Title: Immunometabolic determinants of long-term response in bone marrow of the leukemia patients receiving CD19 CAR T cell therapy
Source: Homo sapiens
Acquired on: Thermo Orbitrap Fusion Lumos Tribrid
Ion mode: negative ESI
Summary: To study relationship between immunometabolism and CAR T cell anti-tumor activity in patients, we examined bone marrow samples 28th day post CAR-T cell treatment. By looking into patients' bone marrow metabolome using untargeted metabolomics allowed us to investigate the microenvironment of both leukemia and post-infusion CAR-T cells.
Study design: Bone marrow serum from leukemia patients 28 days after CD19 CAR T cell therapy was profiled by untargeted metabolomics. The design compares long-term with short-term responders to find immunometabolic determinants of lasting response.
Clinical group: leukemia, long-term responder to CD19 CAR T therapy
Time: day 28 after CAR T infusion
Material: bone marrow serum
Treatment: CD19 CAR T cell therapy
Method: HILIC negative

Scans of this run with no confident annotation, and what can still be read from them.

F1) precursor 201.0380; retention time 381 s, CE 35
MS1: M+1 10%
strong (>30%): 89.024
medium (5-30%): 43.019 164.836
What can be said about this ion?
Low-mass fragments fit 89.024 C3H5O3-, 43.019 C2H3O-. Commonly read as 89.024 (lactate), though other structures fit.

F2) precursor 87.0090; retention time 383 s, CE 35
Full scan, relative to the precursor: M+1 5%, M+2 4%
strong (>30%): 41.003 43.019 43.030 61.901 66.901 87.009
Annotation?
Ion formula C3H3O3-; adduct and structure open.

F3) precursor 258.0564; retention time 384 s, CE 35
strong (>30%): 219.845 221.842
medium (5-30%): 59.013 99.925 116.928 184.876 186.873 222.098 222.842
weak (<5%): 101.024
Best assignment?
Best ion formula, uncertain: C8H15ClNO6-. What was isolated is the M+2 isotope of that ion. The spectrum may be mixed.

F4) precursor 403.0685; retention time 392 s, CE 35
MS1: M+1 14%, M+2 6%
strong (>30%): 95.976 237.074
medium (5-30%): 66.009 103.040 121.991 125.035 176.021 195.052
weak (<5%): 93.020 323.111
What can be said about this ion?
Ion formula C19H15O10-; adduct and structure open. This scan alone may not settle the call. Some main peaks are unassigned, so the spectrum may be mixed.

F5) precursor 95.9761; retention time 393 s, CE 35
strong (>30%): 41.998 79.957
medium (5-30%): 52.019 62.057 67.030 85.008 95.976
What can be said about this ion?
No confident match or formula.

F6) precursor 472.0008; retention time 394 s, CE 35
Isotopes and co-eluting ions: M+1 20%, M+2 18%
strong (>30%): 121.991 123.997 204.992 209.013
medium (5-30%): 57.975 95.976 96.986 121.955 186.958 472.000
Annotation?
Likely formula C12H15N5O9S2 ([M+Cl]-, ion C12H15ClN5O9S2-). Confidence 0.79.
Candidates for C12H15N5O9S2 [M+Cl]-, with the chance of each: Tigemonam, CC1(C)C(NC(=O)C(=NOCC(=O)O)c2csc(=N)[nH]2)C(=O)N1OS(=O)(=O)O: 0.46; none of these: 0.54
Peaks: 57.975: CNS-; 96.986: C3HN2S-; 121.955: CNO4S-; 121.991: C2H4NO3S-; 123.997: C4H2N3S-; 186.958: C2H4ClN2O4S-; 209.013: C7H5N4O2S-; 472.000: precursor

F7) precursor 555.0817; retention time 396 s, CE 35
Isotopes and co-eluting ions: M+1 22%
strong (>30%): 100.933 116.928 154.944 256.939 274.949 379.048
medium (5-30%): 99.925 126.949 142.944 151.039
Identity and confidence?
Reads as inorganic or metal-containing ion. Confidence 0.80.

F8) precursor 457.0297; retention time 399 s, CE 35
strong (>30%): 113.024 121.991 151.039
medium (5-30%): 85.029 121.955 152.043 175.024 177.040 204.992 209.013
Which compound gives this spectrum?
Low-mass fragments fit 113.024 C5H5O3-, 85.029 C4H5O2-. Commonly read as 113.024 (hexuronic acid or hexose fragment), though other structures fit.

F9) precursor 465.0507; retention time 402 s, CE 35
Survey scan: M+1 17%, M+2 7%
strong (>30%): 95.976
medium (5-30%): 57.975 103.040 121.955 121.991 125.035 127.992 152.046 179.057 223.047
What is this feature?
Low-mass fragments fit 152.046 C6H6N3O2-, 125.035 C5H5N2O2-, 103.040 C4H7O3-. Candidate ion formulas, none certain: C21H13N4O7S- (score 0.26, explains 97%); C13H17N6O9S2- (score 0.17, explains 100%).

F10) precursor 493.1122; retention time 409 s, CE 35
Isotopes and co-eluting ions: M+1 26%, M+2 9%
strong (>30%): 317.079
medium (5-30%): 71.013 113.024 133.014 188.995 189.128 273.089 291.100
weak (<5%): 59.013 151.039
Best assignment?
Mass differences fit C6H8O6 to 317.079. Low-mass fragments fit 113.024 C5H5O3-, 71.013 C3H3O2-.

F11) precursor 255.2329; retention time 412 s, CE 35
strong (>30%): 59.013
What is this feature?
Likely formula C16H32O2 ([M-H]-, ion C16H31O2-). Confidence 0.94. The spectrum may be mixed.
Candidates for C16H32O2 [M-H]-, with the chance of each: Palmitic acid, CCCCCCCCCCCCCCCC(=O)O: 0.30; Tetradecyl acetate, CCCCCCCCCCCCCCOC(C)=O: 0.07; none of these: 0.63
Peaks: 59.013: C2H3O2- (loss of C14H28)

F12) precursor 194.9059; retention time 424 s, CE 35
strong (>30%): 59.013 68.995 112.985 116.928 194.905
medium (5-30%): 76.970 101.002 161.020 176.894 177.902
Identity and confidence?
Mass differences fit H2O to 176.894.

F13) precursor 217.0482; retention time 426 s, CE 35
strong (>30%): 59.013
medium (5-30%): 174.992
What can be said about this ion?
[M+Cl]- of C6H14O6; probably Mannitol, OCC(O)C(O)C(O)C(O)CO or a near isomer. Confidence 0.77. The spectrum may be mixed.
Candidates for C6H14O6 [M+Cl]-, with the chance of each: Mannitol, OCC(O)C(O)C(O)C(O)CO: 0.77; 2-(hydroxymethyl)pentane-1,2,3,4,5-pentol, OCC(O)C(O)C(O)(CO)CO: 0.04; none of these: 0.19
Peaks: 59.013: C2H3O2- (loss of C4H11ClO4)

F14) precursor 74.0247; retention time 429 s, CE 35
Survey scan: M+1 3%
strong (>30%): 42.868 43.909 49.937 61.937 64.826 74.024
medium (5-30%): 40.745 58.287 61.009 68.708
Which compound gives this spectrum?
Best ion formula, uncertain: C2H4NO2-. Some main peaks are unassigned, so the spectrum may be mixed.

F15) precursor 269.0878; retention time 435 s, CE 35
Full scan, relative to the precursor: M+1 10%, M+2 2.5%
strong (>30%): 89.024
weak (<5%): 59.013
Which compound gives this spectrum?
Ion formula C9H17O9-; adduct and structure open. Confidence 0.99.
Peaks: 89.024: C3H5O3- (loss of C6H12O6)
